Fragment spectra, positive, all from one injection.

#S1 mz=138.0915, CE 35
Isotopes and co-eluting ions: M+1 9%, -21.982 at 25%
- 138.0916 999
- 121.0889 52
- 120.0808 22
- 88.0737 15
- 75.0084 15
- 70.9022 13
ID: Ion C8H12NO+, likely [M+H]+ of C8H11NO; structure open. Retention 1130 s.
Possible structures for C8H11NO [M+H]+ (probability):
  N-methyl-N-(2-methylphenyl)hydroxylamine, Cc1ccccc1N(C)O, p=0.05
  N-(2,6-dimethylphenyl)hydroxylamine, Cc1cccc(C)c1NO, p=0.04
  C=C1CC[N+]2([O-])CCC=C12 (in silico), p=0.03
  not listed, p=0.88

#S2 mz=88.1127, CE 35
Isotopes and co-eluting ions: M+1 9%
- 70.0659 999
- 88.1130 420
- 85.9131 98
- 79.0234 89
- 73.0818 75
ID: Tentative composition C5H14N+. Retention 1128 s.

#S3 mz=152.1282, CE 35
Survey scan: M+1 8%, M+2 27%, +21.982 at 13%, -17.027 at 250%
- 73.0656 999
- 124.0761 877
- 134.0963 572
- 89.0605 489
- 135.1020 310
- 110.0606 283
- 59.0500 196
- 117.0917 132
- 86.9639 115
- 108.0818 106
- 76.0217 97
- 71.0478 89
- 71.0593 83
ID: Tentatively 2-(2-Ethoxyethoxy)ethanol, CCOCCOCCO or a related isomer (C6H14O3, [M+NH4]+). Likely class: Organooxygen compounds. Retention 1131 s.
Possible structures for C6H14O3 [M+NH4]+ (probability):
  2-(2-Ethoxyethoxy)ethanol, CCOCCOCCO, p=0.48
  not listed, p=0.52

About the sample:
Organism: Mus musculus
Instrument: Thermo Q Exactive Orbitrap
Treatment: IL-2 and IL-15 stimulation
Material: primary NK cells from spleen
Dataset: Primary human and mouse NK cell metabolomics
